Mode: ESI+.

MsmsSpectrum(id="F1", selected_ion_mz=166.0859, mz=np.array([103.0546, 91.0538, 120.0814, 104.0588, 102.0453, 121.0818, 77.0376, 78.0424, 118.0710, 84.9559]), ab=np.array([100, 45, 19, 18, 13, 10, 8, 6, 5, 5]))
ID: [M+H]+ of C9H11NO2; a weak lead is Phenylalanine, NC(Cc1ccccc1)C(=O)O or something close to it. A better scan would help confirm this. tR 1.0 min.
Candidates for C9H11NO2 [M+H]+, with the chance of each: Phenylalanine, NC(Cc1ccccc1)C(=O)O 0.29 | other 0.71
Peak formulas, by exact mass: 120.0814 C8H10N+ | 103.0546 C8H7+ | 102.0453 C8H6+• | 91.0538 C7H7+ | 77.0376 C6H5+

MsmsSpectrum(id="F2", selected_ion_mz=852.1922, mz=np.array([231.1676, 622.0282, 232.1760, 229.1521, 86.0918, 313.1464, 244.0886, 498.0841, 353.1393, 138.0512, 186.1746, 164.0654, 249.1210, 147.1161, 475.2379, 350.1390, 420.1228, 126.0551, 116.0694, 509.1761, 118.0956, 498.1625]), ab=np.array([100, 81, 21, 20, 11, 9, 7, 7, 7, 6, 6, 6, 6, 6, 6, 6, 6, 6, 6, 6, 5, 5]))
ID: Fragments with one fitting formula: 147.1161 C11H15+, 126.0551 C6H8NO2+. Formula: undetermined. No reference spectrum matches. tR 2.3 min.

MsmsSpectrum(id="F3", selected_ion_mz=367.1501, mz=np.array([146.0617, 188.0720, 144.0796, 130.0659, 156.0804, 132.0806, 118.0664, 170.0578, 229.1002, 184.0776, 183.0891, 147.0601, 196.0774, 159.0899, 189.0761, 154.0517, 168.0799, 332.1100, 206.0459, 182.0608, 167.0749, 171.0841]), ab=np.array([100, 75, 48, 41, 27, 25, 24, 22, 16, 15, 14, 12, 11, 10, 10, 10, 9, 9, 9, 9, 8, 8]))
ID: Composition C17H23N2O7+; not identified further. A better scan would help confirm this. tR 2.3 min.

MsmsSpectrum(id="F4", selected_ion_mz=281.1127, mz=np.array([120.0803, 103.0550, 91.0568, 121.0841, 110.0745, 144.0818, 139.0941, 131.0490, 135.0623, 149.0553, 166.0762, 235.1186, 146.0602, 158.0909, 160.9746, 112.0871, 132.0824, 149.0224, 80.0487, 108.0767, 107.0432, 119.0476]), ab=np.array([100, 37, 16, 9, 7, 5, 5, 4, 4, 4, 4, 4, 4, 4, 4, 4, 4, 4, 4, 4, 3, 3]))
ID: Ion C13H17N2O5+, likely [M+H]+ of C13H16N2O5; structure open. A better scan would help confirm this. tR 2.4 min.
Candidates for C13H16N2O5 [M+H]+, with the chance of each: H-phe-asp-oh, NC(Cc1ccccc1)C(=O)NC(CC(=O)O)C(=O)O 0.15 | beta-aspartyl-phenylalanine, NC(CC(=O)NC(Cc1ccccc1)C(=O)O)C(=O)O 0.08 | Asp-Phe, NC(CC(=O)O)C(=O)NC(Cc1ccccc1)C(=O)O 0.05 | other 0.72
Peak formulas, by exact mass: 149.0553 C4H9N2O4+ | 146.0602 C9H8NO+ | 131.0490 C9H7O+ | 120.0803 C8H10N+ | 103.0550 C8H7+

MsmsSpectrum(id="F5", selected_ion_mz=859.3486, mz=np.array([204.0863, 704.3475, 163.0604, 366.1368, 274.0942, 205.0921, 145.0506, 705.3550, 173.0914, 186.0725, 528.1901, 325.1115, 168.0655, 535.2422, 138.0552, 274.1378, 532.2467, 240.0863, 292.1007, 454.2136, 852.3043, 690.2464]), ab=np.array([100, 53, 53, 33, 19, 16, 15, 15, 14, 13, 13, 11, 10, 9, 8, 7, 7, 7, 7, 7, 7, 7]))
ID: Fragments with one fitting formula: 173.0914 C7H13N2O3+, 168.0655 C8H10NO3+, 145.0506 C7H5N4+, 138.0552 C7H8NO2+. Formula: undetermined. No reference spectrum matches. tR 2.5 min.

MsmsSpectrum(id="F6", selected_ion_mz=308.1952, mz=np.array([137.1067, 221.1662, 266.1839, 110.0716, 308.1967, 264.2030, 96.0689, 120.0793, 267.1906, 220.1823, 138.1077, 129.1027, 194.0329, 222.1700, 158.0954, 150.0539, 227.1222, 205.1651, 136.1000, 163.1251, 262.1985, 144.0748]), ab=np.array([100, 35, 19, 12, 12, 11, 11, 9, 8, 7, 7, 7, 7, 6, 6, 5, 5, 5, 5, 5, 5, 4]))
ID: Ion C16H26N3O3+, likely [M+H]+ of C16H25N3O3; structure open. A better scan would help confirm this. tR 2.5 min.
Peak formulas, by exact mass: 308.1967 C16H26N3O3+ (precursor) | 158.0954 C11H12N+ | 150.0539 C8H8NO2+ | 137.1067 C8H13N2+ | 129.1027 C6H13N2O+ | 110.0716 C5H8N3+

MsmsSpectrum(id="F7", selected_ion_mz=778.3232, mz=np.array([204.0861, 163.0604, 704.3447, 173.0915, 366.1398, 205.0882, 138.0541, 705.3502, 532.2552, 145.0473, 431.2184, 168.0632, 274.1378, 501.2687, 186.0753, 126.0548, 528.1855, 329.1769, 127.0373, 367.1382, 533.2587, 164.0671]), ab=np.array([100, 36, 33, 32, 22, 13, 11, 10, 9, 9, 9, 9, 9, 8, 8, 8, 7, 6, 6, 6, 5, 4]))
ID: Fragments with one fitting formula: 173.0915 C7H13N2O3+, 126.0548 C6H8NO2+. Formula: undetermined. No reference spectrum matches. tR 2.5 min.

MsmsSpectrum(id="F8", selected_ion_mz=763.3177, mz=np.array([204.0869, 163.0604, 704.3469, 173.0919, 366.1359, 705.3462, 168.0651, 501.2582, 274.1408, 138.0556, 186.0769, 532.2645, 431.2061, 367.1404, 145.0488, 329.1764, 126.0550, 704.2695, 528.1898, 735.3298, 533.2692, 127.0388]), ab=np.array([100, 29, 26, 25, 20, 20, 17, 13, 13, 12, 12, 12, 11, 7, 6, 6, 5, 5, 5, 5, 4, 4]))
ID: Fragments with one fitting formula: 173.0919 C7H13N2O3+, 168.0651 C8H10NO3+, 126.0550 C6H8NO2+. Formula: undetermined. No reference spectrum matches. tR 2.5 min.

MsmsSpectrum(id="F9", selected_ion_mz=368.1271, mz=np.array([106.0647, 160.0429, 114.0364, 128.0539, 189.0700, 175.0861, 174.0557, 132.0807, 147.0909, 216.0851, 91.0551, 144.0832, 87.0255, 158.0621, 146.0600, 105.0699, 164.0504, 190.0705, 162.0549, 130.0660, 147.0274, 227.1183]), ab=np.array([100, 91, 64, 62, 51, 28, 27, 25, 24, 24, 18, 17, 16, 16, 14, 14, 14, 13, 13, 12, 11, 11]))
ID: Ion C16H22N3O5S+, likely [M+H]+ of C16H21N3O5S; structure open. tR 2.5 min.
Candidates for C16H21N3O5S [M+H]+, with the chance of each: CC1(C)SC(C(NC(=O)C(N)c2ccccc2)C(=O)O)NC1C(=O)O 0.47 | other 0.53
Peak formulas, by exact mass: 227.1183 C14H15N2O+ | 189.0700 C15H9+ | 175.0861 C10H11N2O+ | 162.0549 C9H8NO2+ | 160.0429 C6H10NO2S+ | 147.0909 C9H11N2+ | 146.0600 C9H8NO+ | 144.0832 C7H14NS+ | 132.0807 C9H10N+ | 114.0364 C5H8NS+ | 106.0647 C7H8N+ | 105.0699 C8H9+ | 87.0255 C4H7S+

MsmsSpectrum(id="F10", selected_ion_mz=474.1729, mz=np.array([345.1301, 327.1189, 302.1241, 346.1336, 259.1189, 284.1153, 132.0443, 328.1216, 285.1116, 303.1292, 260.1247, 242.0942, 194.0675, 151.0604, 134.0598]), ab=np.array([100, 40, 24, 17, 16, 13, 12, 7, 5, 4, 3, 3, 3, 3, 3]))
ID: [M+H]+ of C20H23N7O7, probably Folinic acid, Nc1nc(=O)c2c([nH]1)NCC(CNc1ccc(C(=O)NC(CCC(=O)O)C(=O)O)cc1)N2C=O. Class: Carboxylic acids and derivatives. tR 2.6 min.
Candidates for C20H23N7O7 [M+H]+, with the chance of each: Folinic acid, Nc1nc(=O)c2c([nH]1)NCC(CNc1ccc(C(=O)NC(CCC(=O)O)C(=O)O)cc1)N2C=O 0.75 | CN1C(=O)c2nc(N)nc(=O)n2CC1CNc1ccc(C(=O)NC(CCC(=O)O)C(=O)O)cc1 0.05 | 10-Formyltetrahydrofolate, Nc1nc2c(c(=O)[nH]1)NC(CN(C=O)c1ccc(C(=O)NC(CCC(=O)O)C(=O)O)cc1)CN2 0.03 | other 0.17
Peak formulas, by exact mass: 345.1301 C15H17N6O4+ | 284.1153 C16H16N2O3+• | 259.1189 C13H15N4O2+ | 132.0443 C8H6NO+

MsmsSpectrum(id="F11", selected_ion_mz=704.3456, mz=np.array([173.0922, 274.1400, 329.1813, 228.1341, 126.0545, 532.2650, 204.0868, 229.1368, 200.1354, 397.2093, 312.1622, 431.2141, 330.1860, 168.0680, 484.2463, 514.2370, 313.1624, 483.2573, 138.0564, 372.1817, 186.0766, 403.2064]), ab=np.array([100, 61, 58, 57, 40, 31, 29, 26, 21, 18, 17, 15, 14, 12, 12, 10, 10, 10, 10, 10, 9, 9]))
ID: Ion C29H50N7O13+, likely [M+H]+ of C29H49N7O13; structure open. tR 2.6 min.
Peak formulas, by exact mass: 532.2650 C27H38N3O8+ | 313.1624 C12H21N6O4+ | 312.1622 C8H22N7O6+ | 228.1341 C10H18N3O3+ | 173.0922 C7H13N2O3+ | 168.0680 C11H8N2+• | 126.0545 C6H8NO2+

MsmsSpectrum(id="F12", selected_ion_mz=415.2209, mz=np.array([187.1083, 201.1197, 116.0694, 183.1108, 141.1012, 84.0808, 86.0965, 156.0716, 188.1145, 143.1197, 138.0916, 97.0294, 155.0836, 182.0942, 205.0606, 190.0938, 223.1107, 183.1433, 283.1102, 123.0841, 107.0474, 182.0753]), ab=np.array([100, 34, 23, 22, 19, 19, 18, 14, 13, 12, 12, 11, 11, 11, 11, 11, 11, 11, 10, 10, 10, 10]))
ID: Ion C23H31N2O5+, likely [M+H]+ of C23H30N2O5; structure open. A better scan would help confirm this. tR 2.7 min.
Peak formulas, by exact mass: 283.1102 C21H15O+ | 223.1107 C16H15O+ | 205.0606 C10H9N2O3+ | 187.1083 C8H15N2O3+ | 182.0942 C10H14O3+• | 141.1012 C7H13N2O+ | 138.0916 C8H12NO+ | 86.0965 C5H12N+ | 84.0808 C5H10N+

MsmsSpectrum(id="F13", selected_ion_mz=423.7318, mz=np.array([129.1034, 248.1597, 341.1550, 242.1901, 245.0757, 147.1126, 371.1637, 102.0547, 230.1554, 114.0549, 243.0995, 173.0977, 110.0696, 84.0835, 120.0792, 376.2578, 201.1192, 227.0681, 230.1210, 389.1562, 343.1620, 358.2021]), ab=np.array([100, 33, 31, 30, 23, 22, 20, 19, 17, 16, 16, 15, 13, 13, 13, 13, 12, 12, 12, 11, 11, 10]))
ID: Fragments with one fitting formula: 147.1126 C6H15N2O2+, 114.0549 C5H8NO2+, 102.0547 C4H8NO2+. Formula: undetermined. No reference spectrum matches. tR 2.7 min.

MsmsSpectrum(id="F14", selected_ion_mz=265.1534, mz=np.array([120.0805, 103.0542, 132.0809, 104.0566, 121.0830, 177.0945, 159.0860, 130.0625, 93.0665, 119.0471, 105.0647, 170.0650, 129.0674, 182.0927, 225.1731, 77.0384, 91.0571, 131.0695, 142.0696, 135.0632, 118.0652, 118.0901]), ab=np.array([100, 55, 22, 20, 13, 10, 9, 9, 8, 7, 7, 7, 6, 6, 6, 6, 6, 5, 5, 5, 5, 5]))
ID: Ion C14H21N2O3+, likely [M+H]+ of C14H20N2O3; structure open. A better scan would help confirm this. tR 2.8 min.
Peak formulas, by exact mass: 132.0809 C9H10N+ | 131.0695 C6H11O3+ | 120.0805 C8H10N+ | 118.0652 C8H8N+ | 103.0542 C8H7+ | 93.0665 C2H9N2O2+ | 77.0384 C6H5+

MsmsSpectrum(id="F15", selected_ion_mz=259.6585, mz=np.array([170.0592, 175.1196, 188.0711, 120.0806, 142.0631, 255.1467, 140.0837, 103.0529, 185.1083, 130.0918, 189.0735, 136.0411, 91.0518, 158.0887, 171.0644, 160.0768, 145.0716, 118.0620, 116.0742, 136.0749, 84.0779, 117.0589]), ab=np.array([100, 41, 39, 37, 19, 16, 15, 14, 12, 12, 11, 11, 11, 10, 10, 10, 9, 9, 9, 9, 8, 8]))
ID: Formula: undetermined. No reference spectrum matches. tR 2.8 min.

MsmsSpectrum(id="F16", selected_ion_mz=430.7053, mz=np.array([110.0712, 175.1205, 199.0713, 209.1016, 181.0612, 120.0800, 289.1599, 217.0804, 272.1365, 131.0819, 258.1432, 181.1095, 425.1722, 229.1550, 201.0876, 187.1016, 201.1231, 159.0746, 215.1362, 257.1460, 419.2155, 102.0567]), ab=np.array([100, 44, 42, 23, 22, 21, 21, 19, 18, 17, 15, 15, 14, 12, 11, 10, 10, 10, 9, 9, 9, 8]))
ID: Fragments with one fitting formula: 120.0800 C8H10N+, 110.0712 C5H8N3+. Possible markers: 120.0800 (phenylalanine immonium), 110.0712 (histidine immonium). Formula: undetermined. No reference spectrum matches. tR 2.8 min.

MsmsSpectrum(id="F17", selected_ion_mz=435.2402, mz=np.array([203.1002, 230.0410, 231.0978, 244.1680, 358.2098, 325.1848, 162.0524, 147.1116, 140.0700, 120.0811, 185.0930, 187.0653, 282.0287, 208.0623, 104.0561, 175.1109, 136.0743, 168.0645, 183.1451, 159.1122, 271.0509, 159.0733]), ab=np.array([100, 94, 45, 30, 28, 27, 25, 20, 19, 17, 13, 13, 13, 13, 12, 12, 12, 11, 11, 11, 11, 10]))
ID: Fragments with one fitting formula: 120.0811 C8H10N+. Possible markers: 120.0811 (phenylalanine immonium). Formula: undetermined. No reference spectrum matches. tR 2.8 min.

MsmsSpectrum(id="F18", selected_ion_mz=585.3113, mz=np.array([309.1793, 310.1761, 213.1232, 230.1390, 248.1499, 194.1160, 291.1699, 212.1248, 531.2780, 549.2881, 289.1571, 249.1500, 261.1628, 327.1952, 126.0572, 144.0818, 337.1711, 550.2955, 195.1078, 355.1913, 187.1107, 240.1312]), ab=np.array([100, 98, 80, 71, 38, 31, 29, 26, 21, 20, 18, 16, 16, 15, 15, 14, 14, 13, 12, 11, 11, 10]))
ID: Ion C27H45N4O10+, likely [M+H]+ of C27H44N4O10; structure open. tR 2.8 min.
Candidates for C27H44N4O10 [M+H]+, with the chance of each: CC(C)CC(NCC(=O)C(O)C(O)C(O)CO)C(=O)N1CCCC1C(=O)N1CCCC1C(=O)N1CCCC1C(=O)O (in silico) 0.11 | CCC(C)C(NCC(=O)C(O)C(O)C(O)CO)C(=O)N1CCCC1C(=O)N1CCCC1C(=O)N1CCCC1C(=O)O (in silico) 0.03 | other 0.86
Peak formulas, by exact mass: 337.1711 C12H25N4O7+ | 327.1952 C21H27O3+ | 310.1761 C15H24N3O4+ | 309.1793 C16H25N2O4+ | 291.1699 C16H23N2O3+ | 261.1628 C20H21+ | 249.1500 C18H19N+• | 248.1499 C11H22NO5+ | 230.1390 C11H20NO4+ | 213.1232 C10H17N2O3+ | 195.1078 C5H15N4O4+ | 194.1160 C9H14N4O+• | 187.1107 C13H15O+

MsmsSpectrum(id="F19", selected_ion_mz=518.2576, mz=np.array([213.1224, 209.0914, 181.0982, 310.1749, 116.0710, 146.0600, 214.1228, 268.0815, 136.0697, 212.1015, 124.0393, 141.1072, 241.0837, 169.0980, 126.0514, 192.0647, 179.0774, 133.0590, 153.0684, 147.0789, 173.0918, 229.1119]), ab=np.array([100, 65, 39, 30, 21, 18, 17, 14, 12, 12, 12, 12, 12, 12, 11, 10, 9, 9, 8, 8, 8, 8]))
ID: Tentative composition C23H37N5NaO7+. The call may need more than this one scan. tR 2.9 min.
Peak formulas, by exact mass: 310.1749 C15H24N3O4+ | 241.0837 C13H14NaO3+ | 213.1224 C10H17N2O3+ | 209.0914 C10H13N2O3+ | 192.0647 C10H10NO3+ | 179.0774 C4H11N4O4+ | 173.0918 C7H13N2O3+ | 146.0600 C9H8NO+ | 124.0393 C6H6NO2+ | 116.0710 C5H10NO2+

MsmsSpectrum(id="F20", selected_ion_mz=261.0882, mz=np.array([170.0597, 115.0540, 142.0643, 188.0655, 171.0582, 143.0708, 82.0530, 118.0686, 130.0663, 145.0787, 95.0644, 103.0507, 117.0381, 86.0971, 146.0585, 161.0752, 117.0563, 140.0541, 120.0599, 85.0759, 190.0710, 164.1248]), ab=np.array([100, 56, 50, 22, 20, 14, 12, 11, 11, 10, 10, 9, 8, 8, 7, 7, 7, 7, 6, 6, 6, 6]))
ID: Tentatively O=C(O)C1Cc2c([nH]c3ccccc23)C(C(=O)O)N1 (C13H12N2O4, [M+H]+). tR 2.9 min.
Candidates for C13H12N2O4 [M+H]+, with the chance of each: O=C(O)C1Cc2c([nH]c3ccccc23)C(C(=O)O)N1 0.53 | other 0.47
Peak formulas, by exact mass: 170.0597 C11H8NO+ | 142.0643 C10H8N+ | 115.0540 C9H7+ | 103.0507 C3H7N2O2+

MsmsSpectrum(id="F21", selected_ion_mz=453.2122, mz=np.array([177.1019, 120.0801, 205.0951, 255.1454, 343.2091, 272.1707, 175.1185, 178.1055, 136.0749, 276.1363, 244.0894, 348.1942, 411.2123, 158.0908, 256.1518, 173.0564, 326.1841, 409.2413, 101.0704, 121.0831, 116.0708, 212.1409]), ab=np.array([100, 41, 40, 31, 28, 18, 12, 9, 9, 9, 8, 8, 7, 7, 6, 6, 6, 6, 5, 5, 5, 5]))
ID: Tentative composition C24H29N4O5+. A better scan would help confirm this. tR 2.9 min.
Peak formulas, by exact mass: 348.1942 C23H26NO2+ | 255.1454 C11H19N4O3+ | 177.1019 C10H13N2O+ | 175.1185 C6H15N4O2+ | 136.0749 C8H10NO+ | 120.0801 C8H10N+ | 116.0708 C5H10NO2+ | 101.0704 C4H9N2O+

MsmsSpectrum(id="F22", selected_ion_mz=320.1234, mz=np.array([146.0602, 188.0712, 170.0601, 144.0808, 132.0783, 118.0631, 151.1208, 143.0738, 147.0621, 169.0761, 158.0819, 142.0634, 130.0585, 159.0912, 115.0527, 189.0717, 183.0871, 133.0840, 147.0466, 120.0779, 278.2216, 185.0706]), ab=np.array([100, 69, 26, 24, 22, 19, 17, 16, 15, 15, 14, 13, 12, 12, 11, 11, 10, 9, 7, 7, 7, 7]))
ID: [M+H]+ of C15H17N3O5; a weak lead is O=C(CCC(=O)NC(Cc1c[nH]c2ccccc12)C(=O)O)NO or something close to it. Class: Carboxylic acids and derivatives. tR 2.9 min.
Peak formulas, by exact mass: 188.0712 C11H10NO2+ | 185.0706 C11H9N2O+ | 170.0601 C11H8NO+ | 169.0761 C11H9N2+ | 159.0912 C10H11N2+ | 158.0819 C7H12NO3+ | 146.0602 C9H8NO+ | 144.0808 C10H10N+

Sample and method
Sample origin: Mus musculus
Mass spectrometer: maXis
Treatment: vehicle gavage
Health: healthy
Background: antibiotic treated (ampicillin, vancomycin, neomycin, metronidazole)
Extract: methanol-water (7:3)
Method: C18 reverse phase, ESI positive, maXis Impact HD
Material: colon
Study: Antibiotic Mice All Tissue
